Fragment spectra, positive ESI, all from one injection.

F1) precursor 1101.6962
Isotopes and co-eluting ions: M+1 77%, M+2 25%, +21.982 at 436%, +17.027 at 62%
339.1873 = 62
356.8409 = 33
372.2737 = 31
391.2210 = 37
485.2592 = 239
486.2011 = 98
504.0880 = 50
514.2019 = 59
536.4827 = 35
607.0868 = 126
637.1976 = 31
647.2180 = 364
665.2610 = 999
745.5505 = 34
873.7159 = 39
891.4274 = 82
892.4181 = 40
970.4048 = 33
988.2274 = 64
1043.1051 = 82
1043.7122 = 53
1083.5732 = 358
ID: [M+H]+ of C60H92N8O11; a weak lead is Aureobasidin A, CCC(C)C1NC(=O)C2CCCN2C(=O)C(Cc2ccccc2)N(C)C(=O)C(Cc2ccccc2)NC(=O)C(C(C)C)N(C)C(=O)C(C(C)CC)OC(=O)C(C(C)(C)O)N(C)C(=O)C(CC(C)C)NC(=O)C(C(C)C)N(C)C1=O or something close to it. This scan alone may not settle the call. Estimated probability 0.52. Retention time: 51.0 min. CE 35.
Ranked candidates for C60H92N8O11 [M+H]+: Aureobasidin A, CCC(C)C1NC(=O)C2CCCN2C(=O)C(Cc2ccccc2)N(C)C(=O)C(Cc2ccccc2)NC(=O)C(C(C)C)N(C)C(=O)C(C(C)CC)OC(=O)C(C(C)(C)O)N(C)C(=O)C(CC(C)C)NC(=O)C(C(C)C)N(C)C1=O 0.52; CCC(C)C1OC(=O)C(C(C)(C)O)N(C)C(=O)C(CC(C)C)NC(=O)C(C(C)C)N(C)C(=O)C(CC(C)C)NC(=O)C2CCCN2C(=O)C(Cc2ccccc2)N(C)C(=O)C(Cc2ccccc2)NC(=O)C(C(C)C)N(C)C1=O 0.03; something else 0.45
Assigned peaks: 665.2610: C32H37N6O10+

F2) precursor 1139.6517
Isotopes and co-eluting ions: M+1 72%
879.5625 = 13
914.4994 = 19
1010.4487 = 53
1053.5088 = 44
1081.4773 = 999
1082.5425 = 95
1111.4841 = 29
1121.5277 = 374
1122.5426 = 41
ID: Best ion formula, uncertain: C60H92KN8O11+. This ion alone may not settle the call. Some main peaks are unassigned, so the spectrum may be mixed. Retention time: 51.0 min. CE 35.

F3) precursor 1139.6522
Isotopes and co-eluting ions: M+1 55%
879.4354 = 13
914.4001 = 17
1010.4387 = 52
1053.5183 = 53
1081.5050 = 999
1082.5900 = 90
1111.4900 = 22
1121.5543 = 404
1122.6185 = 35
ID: Best ion formula, uncertain: C60H92KN8O11+. This ion alone may not settle the call. Some main peaks are unassigned, so the spectrum may be mixed. Retention time: 51.0 min. CE 35.

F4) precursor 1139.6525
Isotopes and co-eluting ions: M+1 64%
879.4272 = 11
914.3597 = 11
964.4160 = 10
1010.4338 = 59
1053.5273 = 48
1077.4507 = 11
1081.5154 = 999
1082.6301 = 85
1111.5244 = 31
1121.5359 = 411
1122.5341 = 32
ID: Best ion formula, uncertain: C60H92KN8O11+. This ion alone may not settle the call. Some main peaks are unassigned, so the spectrum may be mixed. Retention time: 51.4 min. CE 35.

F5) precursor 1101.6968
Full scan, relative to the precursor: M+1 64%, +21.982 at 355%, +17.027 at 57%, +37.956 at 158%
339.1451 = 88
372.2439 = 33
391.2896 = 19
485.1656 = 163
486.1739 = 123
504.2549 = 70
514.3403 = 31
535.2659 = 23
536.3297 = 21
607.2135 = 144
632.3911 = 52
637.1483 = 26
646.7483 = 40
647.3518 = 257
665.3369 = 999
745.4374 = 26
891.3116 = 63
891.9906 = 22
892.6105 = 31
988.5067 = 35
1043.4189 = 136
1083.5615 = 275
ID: [M+H]+ of C60H92N8O11; a weak lead is Aureobasidin A, CCC(C)C1NC(=O)C2CCCN2C(=O)C(Cc2ccccc2)N(C)C(=O)C(Cc2ccccc2)NC(=O)C(C(C)C)N(C)C(=O)C(C(C)CC)OC(=O)C(C(C)(C)O)N(C)C(=O)C(CC(C)C)NC(=O)C(C(C)C)N(C)C1=O or something close to it. This scan alone may not settle the call. Estimated probability 0.52. Retention time: 51.0 min. CE 35.
Ranked candidates for C60H92N8O11 [M+H]+: Aureobasidin A, CCC(C)C1NC(=O)C2CCCN2C(=O)C(Cc2ccccc2)N(C)C(=O)C(Cc2ccccc2)NC(=O)C(C(C)C)N(C)C(=O)C(C(C)CC)OC(=O)C(C(C)(C)O)N(C)C(=O)C(CC(C)C)NC(=O)C(C(C)C)N(C)C1=O 0.52; CCC(C)C1OC(=O)C(C(C)(C)O)N(C)C(=O)C(CC(C)C)NC(=O)C(C(C)C)N(C)C(=O)C(CC(C)C)NC(=O)C2CCCN2C(=O)C(Cc2ccccc2)N(C)C(=O)C(Cc2ccccc2)NC(=O)C(C(C)C)N(C)C1=O 0.03; something else 0.45

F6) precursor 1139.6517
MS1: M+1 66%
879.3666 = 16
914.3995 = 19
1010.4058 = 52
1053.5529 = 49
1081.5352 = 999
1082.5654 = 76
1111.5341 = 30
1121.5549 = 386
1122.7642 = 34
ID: Best ion formula, uncertain: C60H92KN8O11+. This ion alone may not settle the call. Some main peaks are unassigned, so the spectrum may be mixed. Retention time: 51.1 min. CE 35.

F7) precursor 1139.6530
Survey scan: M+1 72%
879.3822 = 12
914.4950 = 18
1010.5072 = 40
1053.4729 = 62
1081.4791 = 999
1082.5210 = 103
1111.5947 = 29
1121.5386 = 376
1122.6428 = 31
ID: Best ion formula, uncertain: C60H92KN8O11+. This ion alone may not settle the call. Some main peaks are unassigned, so the spectrum may be mixed. Retention time: 51.3 min. CE 35.

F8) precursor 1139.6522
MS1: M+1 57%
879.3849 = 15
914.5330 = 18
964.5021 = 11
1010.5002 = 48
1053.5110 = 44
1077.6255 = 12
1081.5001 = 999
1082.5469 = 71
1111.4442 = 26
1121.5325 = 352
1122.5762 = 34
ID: Best ion formula, uncertain: C60H92KN8O11+. This ion alone may not settle the call. Some main peaks are unassigned, so the spectrum may be mixed. Retention time: 51.0 min. CE 35.

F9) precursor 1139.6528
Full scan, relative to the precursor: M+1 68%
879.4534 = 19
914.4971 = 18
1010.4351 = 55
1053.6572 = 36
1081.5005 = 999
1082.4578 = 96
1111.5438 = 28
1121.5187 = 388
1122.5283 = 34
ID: Best ion formula, uncertain: C60H92KN8O11+. This ion alone may not settle the call. Some main peaks are unassigned, so the spectrum may be mixed. Retention time: 51.4 min. CE 35.

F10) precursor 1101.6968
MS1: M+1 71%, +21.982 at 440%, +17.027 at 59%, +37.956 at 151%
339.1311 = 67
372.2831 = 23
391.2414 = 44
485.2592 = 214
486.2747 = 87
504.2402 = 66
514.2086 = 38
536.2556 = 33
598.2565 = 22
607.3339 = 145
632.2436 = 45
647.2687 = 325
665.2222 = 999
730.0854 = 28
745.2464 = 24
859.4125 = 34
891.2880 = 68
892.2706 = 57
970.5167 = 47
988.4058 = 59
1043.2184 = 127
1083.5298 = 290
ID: [M+H]+ of C60H92N8O11; a weak lead is Aureobasidin A, CCC(C)C1NC(=O)C2CCCN2C(=O)C(Cc2ccccc2)N(C)C(=O)C(Cc2ccccc2)NC(=O)C(C(C)C)N(C)C(=O)C(C(C)CC)OC(=O)C(C(C)(C)O)N(C)C(=O)C(CC(C)C)NC(=O)C(C(C)C)N(C)C1=O or something close to it. This scan alone may not settle the call. Estimated probability 0.52. Retention time: 50.9 min. CE 35.
Ranked candidates for C60H92N8O11 [M+H]+: Aureobasidin A, CCC(C)C1NC(=O)C2CCCN2C(=O)C(Cc2ccccc2)N(C)C(=O)C(Cc2ccccc2)NC(=O)C(C(C)C)N(C)C(=O)C(C(C)CC)OC(=O)C(C(C)(C)O)N(C)C(=O)C(CC(C)C)NC(=O)C(C(C)C)N(C)C1=O 0.52; CCC(C)C1OC(=O)C(C(C)(C)O)N(C)C(=O)C(CC(C)C)NC(=O)C(C(C)C)N(C)C(=O)C(CC(C)C)NC(=O)C2CCCN2C(=O)C(Cc2ccccc2)N(C)C(=O)C(Cc2ccccc2)NC(=O)C(C(C)C)N(C)C1=O 0.03; something else 0.45
Assigned peaks: 665.2222: C31H33N6O11+

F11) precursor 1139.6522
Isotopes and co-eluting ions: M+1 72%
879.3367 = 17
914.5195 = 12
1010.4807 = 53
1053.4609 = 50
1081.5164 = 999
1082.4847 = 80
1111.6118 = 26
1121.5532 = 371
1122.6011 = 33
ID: Best ion formula, uncertain: C60H92KN8O11+. This ion alone may not settle the call. Some main peaks are unassigned, so the spectrum may be mixed. Retention time: 51.5 min. CE 35.

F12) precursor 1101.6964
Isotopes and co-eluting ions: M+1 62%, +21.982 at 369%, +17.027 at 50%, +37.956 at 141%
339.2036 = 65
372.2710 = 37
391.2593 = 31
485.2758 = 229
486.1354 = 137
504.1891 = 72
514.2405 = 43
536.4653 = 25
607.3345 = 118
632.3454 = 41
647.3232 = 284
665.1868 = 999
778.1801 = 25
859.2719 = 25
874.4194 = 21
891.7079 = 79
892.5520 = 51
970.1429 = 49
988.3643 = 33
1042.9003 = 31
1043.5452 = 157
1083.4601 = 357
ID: Best ion formula, uncertain: C60H93N8O11+. This scan alone may not settle the call. Some main peaks are unassigned, so the spectrum may be mixed. Retention time: 50.9 min. CE 35.

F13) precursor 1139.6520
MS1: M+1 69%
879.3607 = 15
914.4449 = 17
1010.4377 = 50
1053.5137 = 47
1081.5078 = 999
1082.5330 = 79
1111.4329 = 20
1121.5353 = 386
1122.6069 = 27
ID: Best ion formula, uncertain: C60H92KN8O11+. This ion alone may not settle the call. Some main peaks are unassigned, so the spectrum may be mixed. Retention time: 50.9 min. CE 35.

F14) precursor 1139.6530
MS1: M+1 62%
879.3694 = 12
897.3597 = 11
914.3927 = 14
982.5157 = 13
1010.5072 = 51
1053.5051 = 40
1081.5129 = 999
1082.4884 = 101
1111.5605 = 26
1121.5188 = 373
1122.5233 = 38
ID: Best ion formula, uncertain: C60H92KN8O11+. This ion alone may not settle the call. Some main peaks are unassigned, so the spectrum may be mixed. Retention time: 51.3 min. CE 35.

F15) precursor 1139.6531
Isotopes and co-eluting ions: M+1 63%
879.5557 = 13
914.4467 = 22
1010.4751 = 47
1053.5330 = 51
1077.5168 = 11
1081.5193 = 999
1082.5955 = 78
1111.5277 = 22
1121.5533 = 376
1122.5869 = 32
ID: Best ion formula, uncertain: C60H92KN8O11+. This ion alone may not settle the call. Some main peaks are unassigned, so the spectrum may be mixed. Retention time: 51.5 min. CE 35.

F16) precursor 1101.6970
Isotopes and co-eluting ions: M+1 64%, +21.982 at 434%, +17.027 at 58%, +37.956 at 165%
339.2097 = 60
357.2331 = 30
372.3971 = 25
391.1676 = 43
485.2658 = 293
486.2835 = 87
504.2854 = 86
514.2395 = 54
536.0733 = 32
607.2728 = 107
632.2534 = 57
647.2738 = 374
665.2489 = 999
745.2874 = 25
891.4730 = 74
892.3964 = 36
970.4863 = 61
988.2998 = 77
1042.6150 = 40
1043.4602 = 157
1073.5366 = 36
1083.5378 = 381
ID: [M+H]+ of C60H92N8O11; a weak lead is Aureobasidin A, CCC(C)C1NC(=O)C2CCCN2C(=O)C(Cc2ccccc2)N(C)C(=O)C(Cc2ccccc2)NC(=O)C(C(C)C)N(C)C(=O)C(C(C)CC)OC(=O)C(C(C)(C)O)N(C)C(=O)C(CC(C)C)NC(=O)C(C(C)C)N(C)C1=O or something close to it. This scan alone may not settle the call. Estimated probability 0.52. Retention time: 50.9 min. CE 35.
Ranked candidates for C60H92N8O11 [M+H]+: Aureobasidin A, CCC(C)C1NC(=O)C2CCCN2C(=O)C(Cc2ccccc2)N(C)C(=O)C(Cc2ccccc2)NC(=O)C(C(C)C)N(C)C(=O)C(C(C)CC)OC(=O)C(C(C)(C)O)N(C)C(=O)C(CC(C)C)NC(=O)C(C(C)C)N(C)C1=O 0.52; CCC(C)C1OC(=O)C(C(C)(C)O)N(C)C(=O)C(CC(C)C)NC(=O)C(C(C)C)N(C)C(=O)C(CC(C)C)NC(=O)C2CCCN2C(=O)C(Cc2ccccc2)N(C)C(=O)C(Cc2ccccc2)NC(=O)C(C(C)C)N(C)C1=O 0.03; something else 0.45
Assigned peaks: 1042.6150: C57H84N7O11+ (C3H9N lost); 665.2489: C33H37N4O11+

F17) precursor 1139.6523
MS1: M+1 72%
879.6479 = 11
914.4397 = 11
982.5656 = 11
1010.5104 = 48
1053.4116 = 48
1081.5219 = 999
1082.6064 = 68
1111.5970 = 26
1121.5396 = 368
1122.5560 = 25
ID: Best ion formula, uncertain: C60H92KN8O11+. This ion alone may not settle the call. Some main peaks are unassigned, so the spectrum may be mixed. Retention time: 51.4 min. CE 35.

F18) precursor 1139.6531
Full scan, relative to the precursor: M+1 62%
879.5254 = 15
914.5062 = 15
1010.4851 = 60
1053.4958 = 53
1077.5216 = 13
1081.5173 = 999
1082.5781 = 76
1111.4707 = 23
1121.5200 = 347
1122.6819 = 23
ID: Best ion formula, uncertain: C60H92KN8O11+. This ion alone may not settle the call. Some main peaks are unassigned, so the spectrum may be mixed. Retention time: 51.5 min. CE 35.

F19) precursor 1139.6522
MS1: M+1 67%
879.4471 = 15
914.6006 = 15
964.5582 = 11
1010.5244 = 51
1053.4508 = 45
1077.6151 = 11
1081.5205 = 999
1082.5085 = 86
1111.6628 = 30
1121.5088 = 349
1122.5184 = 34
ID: Best ion formula, uncertain: C60H92KN8O11+. This ion alone may not settle the call. Some main peaks are unassigned, so the spectrum may be mixed. Retention time: 51.1 min. CE 35.

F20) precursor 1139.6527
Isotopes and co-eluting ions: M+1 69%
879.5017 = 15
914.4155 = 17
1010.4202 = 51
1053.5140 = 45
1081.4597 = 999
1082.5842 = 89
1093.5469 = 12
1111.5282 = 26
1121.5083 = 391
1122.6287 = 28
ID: Best ion formula, uncertain: C60H92KN8O11+. This ion alone may not settle the call. Some main peaks are unassigned, so the spectrum may be mixed. Retention time: 51.3 min. CE 35.

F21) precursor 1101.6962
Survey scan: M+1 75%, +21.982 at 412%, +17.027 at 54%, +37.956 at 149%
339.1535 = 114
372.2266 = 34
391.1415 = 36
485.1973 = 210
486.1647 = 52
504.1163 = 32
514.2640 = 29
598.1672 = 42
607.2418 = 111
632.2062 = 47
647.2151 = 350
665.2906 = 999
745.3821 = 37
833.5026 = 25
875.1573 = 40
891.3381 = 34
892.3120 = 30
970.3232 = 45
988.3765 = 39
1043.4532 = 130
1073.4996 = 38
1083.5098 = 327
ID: [M+H]+ of C60H92N8O11; a weak lead is Aureobasidin A, CCC(C)C1NC(=O)C2CCCN2C(=O)C(Cc2ccccc2)N(C)C(=O)C(Cc2ccccc2)NC(=O)C(C(C)C)N(C)C(=O)C(C(C)CC)OC(=O)C(C(C)(C)O)N(C)C(=O)C(CC(C)C)NC(=O)C(C(C)C)N(C)C1=O or something close to it. This scan alone may not settle the call. Estimated probability 0.52. Retention time: 51.0 min. CE 35.
Ranked candidates for C60H92N8O11 [M+H]+: Aureobasidin A, CCC(C)C1NC(=O)C2CCCN2C(=O)C(Cc2ccccc2)N(C)C(=O)C(Cc2ccccc2)NC(=O)C(C(C)C)N(C)C(=O)C(C(C)CC)OC(=O)C(C(C)(C)O)N(C)C(=O)C(CC(C)C)NC(=O)C(C(C)C)N(C)C1=O 0.52; CCC(C)C1OC(=O)C(C(C)(C)O)N(C)C(=O)C(CC(C)C)NC(=O)C(C(C)C)N(C)C(=O)C(CC(C)C)NC(=O)C2CCCN2C(=O)C(Cc2ccccc2)N(C)C(=O)C(Cc2ccccc2)NC(=O)C(C(C)C)N(C)C1=O 0.03; something else 0.45
Assigned peaks: 632.2062: C30H30N7O9+

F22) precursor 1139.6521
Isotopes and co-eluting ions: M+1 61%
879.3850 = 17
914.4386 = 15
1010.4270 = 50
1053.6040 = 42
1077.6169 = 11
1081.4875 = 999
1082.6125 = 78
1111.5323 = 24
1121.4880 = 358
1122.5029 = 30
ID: Best ion formula, uncertain: C60H92KN8O11+. This ion alone may not settle the call. Some main peaks are unassigned, so the spectrum may be mixed. Retention time: 50.9 min. CE 35.

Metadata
Organism listed for the study: Spinacia oleracea
Acquired on: LTQ-FT (Thermo Fisher Scientific)
Run details: tissue: leaf; cultivar: Wasesaradaakari; organism: Spinacia oleracea
